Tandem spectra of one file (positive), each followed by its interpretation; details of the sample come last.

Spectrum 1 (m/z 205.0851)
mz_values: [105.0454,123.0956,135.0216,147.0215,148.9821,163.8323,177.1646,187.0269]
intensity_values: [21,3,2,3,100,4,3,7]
Ion formula probably C12H13O3+. A better scan would help confirm this. Some main peaks are unassigned, so the spectrum may be mixed. Elutes at 1777 s.

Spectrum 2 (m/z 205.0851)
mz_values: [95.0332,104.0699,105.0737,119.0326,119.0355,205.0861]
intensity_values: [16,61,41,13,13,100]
Ion formula probably C12H13O3+. A better scan would help confirm this. Elutes at 1785 s.

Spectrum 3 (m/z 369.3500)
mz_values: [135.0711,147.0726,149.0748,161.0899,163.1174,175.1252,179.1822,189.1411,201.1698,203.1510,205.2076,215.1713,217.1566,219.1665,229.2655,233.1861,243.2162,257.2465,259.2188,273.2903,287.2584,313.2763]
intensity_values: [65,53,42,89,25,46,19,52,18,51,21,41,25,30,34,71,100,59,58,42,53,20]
Ion formula probably C27H45+. A better scan would help confirm this. Some main peaks are unassigned, so the spectrum may be mixed. Elutes at 1767 s.

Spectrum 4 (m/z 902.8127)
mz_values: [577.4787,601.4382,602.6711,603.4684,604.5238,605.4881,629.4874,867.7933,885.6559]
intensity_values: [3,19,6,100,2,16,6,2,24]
Composition C57H108NO6+; not identified further. A better scan would help confirm this. Some main peaks are unassigned, so the spectrum may be mixed. Elutes at 1769 s.

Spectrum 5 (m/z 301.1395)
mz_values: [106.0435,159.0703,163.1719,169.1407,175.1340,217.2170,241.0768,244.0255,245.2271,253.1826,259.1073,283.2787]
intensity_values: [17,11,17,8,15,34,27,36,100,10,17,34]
Ion formula probably C16H22NaO4+. A better scan would help confirm this. Elutes at 1754 s.

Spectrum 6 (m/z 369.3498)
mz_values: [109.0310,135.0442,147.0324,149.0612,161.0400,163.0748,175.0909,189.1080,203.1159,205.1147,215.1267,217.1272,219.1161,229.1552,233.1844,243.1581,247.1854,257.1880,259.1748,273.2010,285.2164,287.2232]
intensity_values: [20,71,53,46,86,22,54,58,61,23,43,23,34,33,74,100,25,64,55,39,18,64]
Composition C27H45+; not identified further. A better scan would help confirm this. Some main peaks are unassigned, so the spectrum may be mixed. Elutes at 1758 s.

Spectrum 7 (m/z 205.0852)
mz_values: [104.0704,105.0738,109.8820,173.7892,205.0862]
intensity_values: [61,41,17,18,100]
Ion formula probably C12H13O3+. A better scan would help confirm this. Elutes at 1767 s.

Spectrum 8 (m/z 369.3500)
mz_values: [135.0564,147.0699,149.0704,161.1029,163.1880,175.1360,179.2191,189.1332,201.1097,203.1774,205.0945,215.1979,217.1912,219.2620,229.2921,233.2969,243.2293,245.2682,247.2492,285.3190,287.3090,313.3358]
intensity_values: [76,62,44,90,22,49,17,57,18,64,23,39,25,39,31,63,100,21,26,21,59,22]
Ion formula probably C27H45+. A better scan would help confirm this. Some main peaks are unassigned, so the spectrum may be mixed. Elutes at 1750 s.

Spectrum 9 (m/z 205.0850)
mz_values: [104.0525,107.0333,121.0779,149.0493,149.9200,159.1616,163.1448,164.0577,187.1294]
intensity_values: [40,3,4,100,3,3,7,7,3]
Ion formula probably C12H13O3+. A better scan would help confirm this. Some main peaks are unassigned, so the spectrum may be mixed. Elutes at 1760 s.

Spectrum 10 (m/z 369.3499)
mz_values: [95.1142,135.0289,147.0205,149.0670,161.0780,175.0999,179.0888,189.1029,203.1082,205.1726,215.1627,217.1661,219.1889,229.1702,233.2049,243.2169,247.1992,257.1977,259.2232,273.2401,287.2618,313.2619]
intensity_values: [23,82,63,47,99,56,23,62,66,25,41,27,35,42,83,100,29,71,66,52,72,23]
Ion formula probably C27H45+. A better scan would help confirm this. Some main peaks are unassigned, so the spectrum may be mixed. Elutes at 1776 s.

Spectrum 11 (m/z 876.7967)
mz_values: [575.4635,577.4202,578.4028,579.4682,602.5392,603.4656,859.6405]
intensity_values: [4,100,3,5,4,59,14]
Ion formula probably C55H106NO6+. Some main peaks are unassigned, so the spectrum may be mixed. Elutes at 1755 s.

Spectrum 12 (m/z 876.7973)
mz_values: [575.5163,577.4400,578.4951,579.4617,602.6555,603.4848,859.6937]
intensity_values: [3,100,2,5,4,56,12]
Composition C55H106NO6+; not identified further. A better scan would help confirm this. Some main peaks are unassigned, so the spectrum may be mixed. Elutes at 1764 s.

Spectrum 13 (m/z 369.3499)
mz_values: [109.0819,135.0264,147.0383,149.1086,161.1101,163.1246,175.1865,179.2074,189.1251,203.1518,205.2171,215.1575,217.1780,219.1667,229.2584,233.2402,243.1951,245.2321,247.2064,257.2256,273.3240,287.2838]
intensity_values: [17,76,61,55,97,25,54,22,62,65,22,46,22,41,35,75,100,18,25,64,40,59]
Ion formula probably C27H45+. A better scan would help confirm this. Some main peaks are unassigned, so the spectrum may be mixed. Elutes at 1785 s.

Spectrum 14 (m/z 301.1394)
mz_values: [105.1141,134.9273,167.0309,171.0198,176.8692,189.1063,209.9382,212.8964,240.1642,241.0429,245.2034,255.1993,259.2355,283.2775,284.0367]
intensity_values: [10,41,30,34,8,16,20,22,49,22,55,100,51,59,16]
Ion formula probably C16H22NaO4+. A better scan would help confirm this. Elutes at 1772 s.

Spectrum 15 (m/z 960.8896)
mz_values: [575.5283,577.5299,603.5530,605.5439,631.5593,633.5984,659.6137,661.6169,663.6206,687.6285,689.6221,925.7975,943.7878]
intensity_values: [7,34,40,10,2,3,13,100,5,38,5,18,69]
Composition C61H118NO6+; not identified further. A better scan would help confirm this. Elutes at 1750 s.

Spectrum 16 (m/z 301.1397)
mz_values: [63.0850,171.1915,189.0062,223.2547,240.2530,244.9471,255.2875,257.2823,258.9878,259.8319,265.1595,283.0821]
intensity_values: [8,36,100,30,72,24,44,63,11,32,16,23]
Ion formula probably C16H22NaO4+. A better scan would help confirm this. Elutes at 1763 s.

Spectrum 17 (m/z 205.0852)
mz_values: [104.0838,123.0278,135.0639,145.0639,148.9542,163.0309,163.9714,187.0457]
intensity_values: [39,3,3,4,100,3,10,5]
Ion formula probably C12H13O3+. A better scan would help confirm this. Some main peaks are unassigned, so the spectrum may be mixed. Elutes at 1768 s.

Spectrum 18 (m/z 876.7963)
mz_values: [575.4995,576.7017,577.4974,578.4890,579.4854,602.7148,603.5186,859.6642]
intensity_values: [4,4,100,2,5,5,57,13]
Ion formula probably C55H106NO6+. A better scan would help confirm this. Some main peaks are unassigned, so the spectrum may be mixed. Elutes at 1773 s.

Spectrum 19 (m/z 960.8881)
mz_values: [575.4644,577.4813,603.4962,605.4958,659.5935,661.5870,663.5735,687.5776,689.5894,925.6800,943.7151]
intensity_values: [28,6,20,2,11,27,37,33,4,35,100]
Composition C61H118NO6+; not identified further. A better scan would help confirm this. Some main peaks are unassigned, so the spectrum may be mixed. Elutes at 1759 s.

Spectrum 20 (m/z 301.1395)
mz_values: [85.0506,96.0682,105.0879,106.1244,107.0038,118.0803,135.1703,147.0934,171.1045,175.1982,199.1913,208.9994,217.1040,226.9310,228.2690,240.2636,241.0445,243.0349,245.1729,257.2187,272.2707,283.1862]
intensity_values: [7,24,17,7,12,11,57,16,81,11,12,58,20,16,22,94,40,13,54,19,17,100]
Ion formula probably C16H22NaO4+. A better scan would help confirm this. Elutes at 1742 s.

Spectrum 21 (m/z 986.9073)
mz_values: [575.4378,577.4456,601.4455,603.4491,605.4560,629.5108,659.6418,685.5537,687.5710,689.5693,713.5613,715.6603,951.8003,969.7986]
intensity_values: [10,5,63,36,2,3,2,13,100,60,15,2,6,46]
Ion formula probably C63H120NO6+. Some main peaks are unassigned, so the spectrum may be mixed. Elutes at 1751 s.

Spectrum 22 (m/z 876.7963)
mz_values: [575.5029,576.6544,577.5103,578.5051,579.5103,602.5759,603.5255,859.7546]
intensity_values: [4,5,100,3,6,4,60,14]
Composition C55H106NO6+; not identified further. A better scan would help confirm this. Elutes at 1742 s.

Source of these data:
Organism or sample type: Homo sapiens
Acquired on: LTQ Velos ETD
Study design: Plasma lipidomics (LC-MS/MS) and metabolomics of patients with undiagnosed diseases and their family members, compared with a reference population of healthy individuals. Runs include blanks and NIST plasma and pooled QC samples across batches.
Material: blood plasma
Method: LC-MS/MS lipidomics, positive mode
Clinical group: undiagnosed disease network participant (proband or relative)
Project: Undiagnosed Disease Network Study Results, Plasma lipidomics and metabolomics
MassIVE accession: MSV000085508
